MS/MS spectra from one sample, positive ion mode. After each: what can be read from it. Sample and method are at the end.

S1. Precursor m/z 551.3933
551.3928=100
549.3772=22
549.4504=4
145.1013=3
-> Best ion formula, uncertain: C30H56NaO7+. A better scan would help confirm this. Eluted at 9.6 min.

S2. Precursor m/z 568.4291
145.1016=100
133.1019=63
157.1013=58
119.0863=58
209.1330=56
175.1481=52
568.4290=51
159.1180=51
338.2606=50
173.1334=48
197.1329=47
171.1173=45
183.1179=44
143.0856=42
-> Fragments with one fitting formula: 173.1334 C13H17+, 171.1173 C13H15+, 157.1013 C12H13+, 145.1016 C11H13+, 143.0856 C11H11+, 133.1019 C10H13+, 119.0863 C9H11+. Tentative formulas, best first: C36H59NO2P+ (95% of fragment height). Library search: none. Eluted at 9.6 min.

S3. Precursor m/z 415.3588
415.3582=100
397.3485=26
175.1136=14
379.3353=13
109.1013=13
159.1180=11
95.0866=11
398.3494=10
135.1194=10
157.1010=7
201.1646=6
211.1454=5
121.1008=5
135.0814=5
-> Likely formula C28H46O2 ([M+H]+, ion C28H47O2+). Class: Steroids and steroid derivatives. Eluted at 9.6 min.
Chance of each structure for C28H46O2 [M+H]+: CC(C)C(C)CCC(C)C1CCC2C3C(C=O)=C4CC(O)CCC4(C)C3CCC12C 0.17; 7-Ketocampesterol, CC(C)C(C)CCC(C)C1CCC2C3C(=O)C=C4CC(O)CCC4(C)C3CCC12C 0.12; CCC(CCCC1CCC2C3C(=O)C=C4CC(O)CCC4(C)C3CCC12C)C(C)C 0.03; other 0.68
Annotated peaks: 95.0866: C7H11+; 109.1013: C8H13+; 121.1008: C9H13+; 135.0814: C9H11O+; 157.1010: C12H13+; 159.1180: C12H15+; 201.1646: C15H21+; 379.3353: C28H43+ (2 H2O lost); 397.3485: C28H45O+ (H2O lost); 415.3582: precursor

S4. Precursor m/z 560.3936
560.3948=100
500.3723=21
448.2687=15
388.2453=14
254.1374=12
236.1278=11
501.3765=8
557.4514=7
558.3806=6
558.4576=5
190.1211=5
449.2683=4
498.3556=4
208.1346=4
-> Likely formula C31H55NO6 ([M+Na]+, ion C31H55NNaO6+). Eluted at 9.7 min.
Annotated peaks: 190.1211: C10H17NNaO+; 208.1346: C12H18NO2+; 236.1278: C13H18NO3+; 254.1374: C11H21NNaO4+; 388.2453: C21H35NNaO4+; 448.2687: C23H39NNaO6+; 498.3556: C29H49NNaO4+ (C2H6O2 lost); 500.3723: C29H51NNaO4+ (C2H4O2 lost); 560.3948: precursor

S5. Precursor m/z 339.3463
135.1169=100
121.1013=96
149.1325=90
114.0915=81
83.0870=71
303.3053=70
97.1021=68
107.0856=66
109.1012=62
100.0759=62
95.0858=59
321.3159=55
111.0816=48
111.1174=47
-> Fragments with one fitting formula: 135.1169 C10H15+, 121.1013 C9H13+, 114.0915 C6H12NO+, 111.1174 C8H15+, 109.1012 C8H13+, 107.0856 C8H11+, 100.0759 C5H10NO+, 97.1021 C7H13+, 95.0858 C7H11+. No confident formula. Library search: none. Eluted at 9.7 min.

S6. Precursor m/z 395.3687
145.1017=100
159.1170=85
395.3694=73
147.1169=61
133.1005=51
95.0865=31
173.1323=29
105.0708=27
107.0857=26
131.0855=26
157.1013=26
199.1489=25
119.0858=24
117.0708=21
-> Best ion formula, uncertain: C29H47+. Eluted at 9.7 min.
Chance of each structure: Ikshusterol, CCC(CCC(C)C1CCC2C3C(O)C=C4CC(O)CCC4(C)C3CCC12C)C(C)C as [M+H-2H2O]+ 0.19; Stigmast-4-ene-3,6-diol, CCC(CCC(C)C1CCC2C3CC(O)C4=CC(O)CCC4(C)C3CCC12C)C(C)C as [M+H-2H2O]+ 0.04; CCC(CCC(C)C1CCC2C3C=CC4=CC=CCC4(C)C3CCC12C)C(C)C as [M+H]+ 0.04; other 0.73
Annotated peaks: 95.0865: C7H11+; 105.0708: C8H9+; 107.0857: C8H11+; 117.0708: C9H9+; 119.0858: C9H11+; 131.0855: C10H11+; 133.1005: C10H13+; 145.1017: C11H13+; 147.1169: C11H15+; 157.1013: C12H13+; 159.1170: C12H15+; 173.1323: C13H17+; 199.1489: C15H19+; 395.3694: precursor

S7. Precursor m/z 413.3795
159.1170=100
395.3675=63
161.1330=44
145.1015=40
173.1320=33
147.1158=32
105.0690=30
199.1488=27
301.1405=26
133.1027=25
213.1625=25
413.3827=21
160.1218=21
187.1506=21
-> Best ion formula, uncertain: C29H49O+. This ion alone may not settle the call. Eluted at 9.7 min.
Annotated peaks: 145.1015: C11H13+; 159.1170: C12H15+; 161.1330: C12H17+; 173.1320: C13H17+; 199.1488: C15H19+; 395.3675: C29H47+ (H2O lost); 413.3827: precursor

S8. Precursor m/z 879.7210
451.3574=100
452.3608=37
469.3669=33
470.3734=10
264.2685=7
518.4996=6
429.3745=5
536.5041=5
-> Best ion formula, uncertain: C58H96NaO4+. Class: Steroids and steroid derivatives. Eluted at 9.9 min.
Annotated peaks: 429.3745: C29H49O2+

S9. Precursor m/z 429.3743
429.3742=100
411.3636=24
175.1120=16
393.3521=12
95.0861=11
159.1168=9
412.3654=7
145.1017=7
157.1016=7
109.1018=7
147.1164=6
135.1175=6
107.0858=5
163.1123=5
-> Tentatively CCC(CCC(C)C1CCC2C3C(=O)C=C4CC(O)CCC4(C)C3CCC12C)C(C)C or a related isomer (C29H48O2, [M+H]+). Class: Steroids and steroid derivatives. Eluted at 9.9 min.
Chance of each structure for C29H48O2 [M+H]+: CCC(CCC(C)C1CCC2C3C(=O)C=C4CC(O)CCC4(C)C3CCC12C)C(C)C 0.24; 6alpha-hydroxystigmast-4-en-3-one, CCC(CCC(C)C1CCC2C3CC(O)C4=CC(=O)CCC4(C)C3CCC12C)C(C)C 0.10; CCC(CCC(C)C1CCC2C3C(C=O)=C4CC(O)CCC4(C)C3CCC12C)C(C)C 0.05; other 0.61
Annotated peaks: 95.0861: C7H11+; 107.0858: C8H11+; 109.1018: C8H13+; 135.1175: C10H15+; 145.1017: C11H13+; 147.1164: C11H15+; 157.1016: C12H13+; 159.1168: C12H15+; 163.1123: C11H15O+; 175.1120: C12H15O+; 393.3521: C29H45+ (2 H2O lost); 411.3636: C29H47O+ (H2O lost); 429.3742: precursor

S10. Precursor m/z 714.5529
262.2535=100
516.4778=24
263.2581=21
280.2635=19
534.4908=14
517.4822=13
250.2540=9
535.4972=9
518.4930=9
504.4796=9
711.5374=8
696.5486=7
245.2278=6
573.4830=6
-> Tentatively the lipid HexCer 34:2;O3 (C40H75NO9, [M+H]+). Eluted at 9.9 min.
Annotated peaks: 245.2278: C18H29+; 250.2540: C17H32N+; 262.2535: C18H32N+; 280.2635: C18H34NO+; 504.4796: C33H62NO2+; 516.4778: C34H62NO2+; 517.4822: C31H65O5+; 518.4930: C34H64NO2+; 534.4908: C34H64NO3+

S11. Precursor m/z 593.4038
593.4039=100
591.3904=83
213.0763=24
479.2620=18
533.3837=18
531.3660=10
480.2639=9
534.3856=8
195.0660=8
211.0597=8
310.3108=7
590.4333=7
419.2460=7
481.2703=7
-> Likely formula C32H58O8 ([M+Na]+, ion C32H58NaO8+). Eluted at 10.0 min.

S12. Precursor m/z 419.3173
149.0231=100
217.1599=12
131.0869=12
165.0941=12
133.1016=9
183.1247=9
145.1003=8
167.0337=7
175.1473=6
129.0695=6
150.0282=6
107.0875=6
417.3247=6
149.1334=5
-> Likely formula C26H42O4 ([M+H]+, ion C26H43O4+). Class: Benzene and substituted derivatives. Eluted at 10.1 min.
Annotated peaks: 129.0695: C10H9+; 133.1016: C10H13+; 149.0231: C8H5O3+; 149.1334: C11H17+; 167.0337: C8H7O4+; 217.1599: C15H21O+

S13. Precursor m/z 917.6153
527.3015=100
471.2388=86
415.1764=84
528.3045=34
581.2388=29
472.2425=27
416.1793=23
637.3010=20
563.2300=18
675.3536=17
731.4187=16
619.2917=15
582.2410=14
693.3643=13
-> Tentatively CC(C)(C)c1cc(CCC(=O)OCC(CO)(COC(=O)CCc2cc(C(C)(C)C)c(O)c(C(C)(C)C)c2)COC(=O)CCc2cc(C(C)(C)C)c(O)c(C(C)(C)C)c2)cc(C(C)(C)C)c1O (C56H84O10, [M+H]+). A better scan would help confirm this. Eluted at 10.1 min.
Chance of each structure for C56H84O10 [M+H]+: CC(C)(C)c1cc(CCC(=O)OCC(CO)(COC(=O)CCc2cc(C(C)(C)C)c(O)c(C(C)(C)C)c2)COC(=O)CCc2cc(C(C)(C)C)c(O)c(C(C)(C)C)c2)cc(C(C)(C)C)c1O 0.68; other 0.32
Annotated peaks: 415.1764: C23H27O7+; 471.2388: C27H35O7+; 527.3015: C31H43O7+; 563.2300: C32H35O9+; 581.2388: C32H37O10+; 619.2917: C36H43O9+; 637.3010: C36H45O10+; 675.3536: C40H51O9+; 693.3643: C40H53O10+; 731.4187: C44H59O9+

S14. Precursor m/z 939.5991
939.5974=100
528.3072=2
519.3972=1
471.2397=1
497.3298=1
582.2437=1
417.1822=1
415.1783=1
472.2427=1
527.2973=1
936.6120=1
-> Tentatively CC(C)(C)c1cc(CCC(=O)OCC(CO)(COC(=O)CCc2cc(C(C)(C)C)c(O)c(C(C)(C)C)c2)COC(=O)CCc2cc(C(C)(C)C)c(O)c(C(C)(C)C)c2)cc(C(C)(C)C)c1O (C56H84O10, [M+Na]+). This ion alone may not settle the call. Eluted at 10.1 min.
Annotated peaks: 417.1822: C28H26NaO2+; 471.2397: C27H35O7+; 527.2973: C29H44NaO7+; 582.2437: C30H39NaO10+•; 939.5974: precursor

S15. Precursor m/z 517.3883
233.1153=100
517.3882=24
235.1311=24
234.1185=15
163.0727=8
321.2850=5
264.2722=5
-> Likely formula C30H54O5 ([M+Na]+, ion C30H54NaO5+). Eluted at 10.2 min.
Annotated peaks: 163.0727: C8H12NaO2+; 233.1153: C12H18NaO3+; 235.1311: C12H20NaO3+; 517.3882: precursor

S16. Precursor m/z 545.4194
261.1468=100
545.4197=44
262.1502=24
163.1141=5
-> Best ion formula, uncertain: C32H58NaO5+. Eluted at 10.3 min.
Annotated peaks: 261.1468: C14H22NaO3+; 545.4197: precursor

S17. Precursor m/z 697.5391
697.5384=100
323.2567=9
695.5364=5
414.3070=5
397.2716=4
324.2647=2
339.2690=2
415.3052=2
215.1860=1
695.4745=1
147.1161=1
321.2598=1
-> Best ion formula, uncertain: C42H74NaO6+. Eluted at 10.3 min.
Chance of each structure for C42H74O6 [M+Na]+: CCCCCCC(O)CCCCCCCCCCC(=O)OC1CCC2(C)C(CCC3C2CC(O)C2(C)C(C(C)CCC(=O)O)CCC32)C1 (in silico) 0.11; other 0.89
Annotated peaks: 321.2598: C24H33+; 323.2567: C18H36NaO3+; 339.2690: C24H35O+; 397.2716: C24H38NaO3+

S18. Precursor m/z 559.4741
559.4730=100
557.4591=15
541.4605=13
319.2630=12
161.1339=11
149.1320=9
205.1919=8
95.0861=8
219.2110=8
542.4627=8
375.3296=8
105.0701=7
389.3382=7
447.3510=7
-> Best ion formula, uncertain: C36H63O4+. Eluted at 10.3 min.

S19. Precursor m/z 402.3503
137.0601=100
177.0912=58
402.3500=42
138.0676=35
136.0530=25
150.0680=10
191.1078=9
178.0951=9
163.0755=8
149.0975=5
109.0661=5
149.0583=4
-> Tentative formulas, best first: C23H49NO2P+ (71% of fragment height). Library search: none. Eluted at 10.6 min.

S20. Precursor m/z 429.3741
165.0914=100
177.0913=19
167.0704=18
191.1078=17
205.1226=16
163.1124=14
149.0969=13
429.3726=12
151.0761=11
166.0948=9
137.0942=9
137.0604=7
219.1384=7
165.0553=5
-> Best ion formula, uncertain: C29H49O2+. Eluted at 10.6 min.
Chance of each structure: Cc1c(C)c2c(c(C)c1O)C=CC(C)(CCCC(C)CCCC(C)CCCC(C)C)O2 as [M+H]+ 0.30; Tocopherylquinone, CC1=C(C)C(=O)C(CCC(C)(O)CCCC(C)CCCC(C)CCCC(C)C)=C(C)C1=O as [M+H-H2O]+ 0.07; other 0.63
Annotated peaks: 137.0604: C8H9O2+; 149.0969: C10H13O+; 151.0761: C9H11O2+; 163.1124: C11H15O+; 165.0914: C10H13O2+; 177.0913: C11H13O2+; 191.1078: C12H15O2+; 205.1226: C13H17O2+; 219.1384: C14H19O2+; 429.3726: precursor

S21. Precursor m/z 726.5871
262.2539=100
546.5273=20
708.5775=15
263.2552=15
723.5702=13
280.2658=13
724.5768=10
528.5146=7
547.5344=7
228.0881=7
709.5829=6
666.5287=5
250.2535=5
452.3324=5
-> Tentatively the lipid HexCer 36:2;O2 (C42H79NO8, [M+H]+). Eluted at 10.7 min.
Annotated peaks: 228.0881: C10H14NO5+; 250.2535: C17H32N+; 262.2539: C18H32N+; 528.5146: C36H66NO+; 546.5273: C36H68NO2+; 666.5287: C39H72NO7+ (C3H8O lost); 708.5775: C42H78NO7+ (H2O lost)

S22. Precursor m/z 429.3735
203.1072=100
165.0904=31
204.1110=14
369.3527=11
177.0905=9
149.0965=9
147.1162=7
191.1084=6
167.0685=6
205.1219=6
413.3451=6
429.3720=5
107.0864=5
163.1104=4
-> Composition C29H49O2+; not identified further. Class: Prenol lipids. A better scan would help confirm this. Eluted at 10.9 min.
Chance of each structure for C29H48O2 [M+H]+: C=C(C)CCCC(C)CCCC(C)CCCC1(C)CCc2c(C)c(O)c(C)c(C)c2O1 0.30; C=C(C)C(CCC(C)CCCC(C)C)CCC1(C)CCc2c(C)c(O)c(C)c(C)c2O1 0.03; other 0.67
Annotated peaks: 107.0864: C8H11+; 147.1162: C11H15+; 149.0965: C10H13O+; 165.0904: C10H13O2+; 177.0905: C11H13O2+; 203.1072: C13H15O2+; 205.1219: C13H17O2+; 369.3527: C27H45+ (C2H4O2 lost); 429.3720: precursor

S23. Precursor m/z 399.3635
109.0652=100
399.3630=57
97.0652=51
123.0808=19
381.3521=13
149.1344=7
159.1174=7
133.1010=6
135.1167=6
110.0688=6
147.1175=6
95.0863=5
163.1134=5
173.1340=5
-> Tentatively campest-4-en-3-one, CC(C)C(C)CCC(C)C1CCC2C3CCC4=CC(=O)CCC4(C)C3CCC12C (C28H46O, [M+H]+). Class: Steroids and steroid derivatives. Eluted at 11.0 min.
Chance of each structure for C28H46O [M+H]+: campest-4-en-3-one, CC(C)C(C)CCC(C)C1CCC2C3CCC4=CC(=O)CCC4(C)C3CCC12C 0.69; CCC(C)CCCC(C)C1CCC2C3CCC4=CC(=O)CCC4(C)C3CCC12C 0.03; other 0.28
Annotated peaks: 95.0863: C7H11+; 97.0652: C6H9O+; 109.0652: C7H9O+; 123.0808: C8H11O+; 133.1010: C10H13+; 135.1167: C10H15+; 147.1175: C11H15+; 159.1174: C12H15+; 381.3521: C28H45+ (H2O lost); 399.3630: precursor

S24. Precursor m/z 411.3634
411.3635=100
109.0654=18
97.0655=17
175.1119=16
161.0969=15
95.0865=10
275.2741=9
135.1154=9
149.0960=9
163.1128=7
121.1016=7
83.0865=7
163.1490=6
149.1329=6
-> Composition C29H47O+; not identified further. A better scan would help confirm this. Eluted at 11.0 min.
Annotated peaks: 83.0865: C6H11+; 95.0865: C7H11+; 97.0655: C6H9O+; 109.0654: C7H9O+; 121.1016: C9H13+; 149.0960: C10H13O+; 149.1329: C11H17+; 161.0969: C11H13O+; 163.1128: C11H15O+; 163.1490: C12H19+; 175.1119: C12H15O+; 275.2741: C20H35+; 411.3635: precursor

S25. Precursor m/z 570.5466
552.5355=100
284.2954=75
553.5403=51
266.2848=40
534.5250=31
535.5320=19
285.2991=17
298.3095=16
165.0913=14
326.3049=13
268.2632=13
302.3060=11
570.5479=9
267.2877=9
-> Tentatively the lipid Cer 35:0;O3 (C35H71NO4, [M+H]+). Eluted at 11.1 min.
Annotated peaks: 165.0913: C10H13O2+; 266.2848: C18H36N+; 268.2632: C17H34NO+; 284.2954: C18H38NO+; 302.3060: C18H40NO2+; 326.3049: C20H40NO2+; 534.5250: C35H68NO2+ (2 H2O lost); 552.5355: C35H70NO3+ (H2O lost); 570.5479: precursor

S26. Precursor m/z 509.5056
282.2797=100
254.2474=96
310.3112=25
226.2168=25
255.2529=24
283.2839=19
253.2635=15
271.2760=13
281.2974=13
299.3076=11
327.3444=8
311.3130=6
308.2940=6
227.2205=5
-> Tentatively N-[2-(tetradecanoylamino)ethyl]hexadecanamide, CCCCCCCCCCCCCCCC(=O)NCCNC(=O)CCCCCCCCCCCCC or a related isomer (C32H64N2O2, [M+H]+). Class: Fatty Acyls. Eluted at 11.1 min.
Chance of each structure for C32H64N2O2 [M+H]+: N-[2-(tetradecanoylamino)ethyl]hexadecanamide, CCCCCCCCCCCCCCCC(=O)NCCNC(=O)CCCCCCCCCCCCC 0.50; other 0.50
Annotated peaks: 226.2168: C14H28NO+; 253.2635: C16H33N2+; 254.2474: C16H32NO+; 271.2760: C16H35N2O+; 282.2797: C18H36NO+; 299.3076: C18H39N2O+; 308.2940: C20H38NO+; 310.3112: C20H40NO+

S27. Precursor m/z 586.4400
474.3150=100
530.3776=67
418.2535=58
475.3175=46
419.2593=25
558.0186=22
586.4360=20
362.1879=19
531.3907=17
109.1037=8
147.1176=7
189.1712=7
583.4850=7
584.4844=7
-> Precursor loses C4H8 to 530.3776. Fragments with one fitting formula: 147.1176 C11H15+. No confident formula. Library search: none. Eluted at 11.2 min.

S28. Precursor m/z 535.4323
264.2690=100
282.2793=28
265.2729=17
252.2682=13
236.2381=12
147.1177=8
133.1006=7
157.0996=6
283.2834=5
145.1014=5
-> Fragments with one fitting formula: 147.1177 C11H15+. Tentative formulas, best first: C28H59N2O7+ (58% of fragment height). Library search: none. Eluted at 11.3 min.

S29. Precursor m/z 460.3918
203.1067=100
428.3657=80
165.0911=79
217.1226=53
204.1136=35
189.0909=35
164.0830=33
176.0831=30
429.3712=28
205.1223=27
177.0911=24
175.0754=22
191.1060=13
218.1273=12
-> Precursor loses CH4O to 428.3657. Tentative formulas, best first: C28H50N3O2+ (88% of fragment height). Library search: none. Eluted at 11.3 min.

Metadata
Source: Homo sapiens
MS platform: maXis
Study design: Untargeted LC-MS/MS metabolomics of human fecal samples extracted with methanol.
Preparation in this study: Standard methanol extraction of feces; C18 reversed-phase UHPLC; Bruker maXis Impact Q-TOF, positive mode LC-MS/MS.
Run details: material: feces; method: C18 RP-UHPLC, positive mode, maXis Impact; extract: methanol
Project: DDW fecal samples
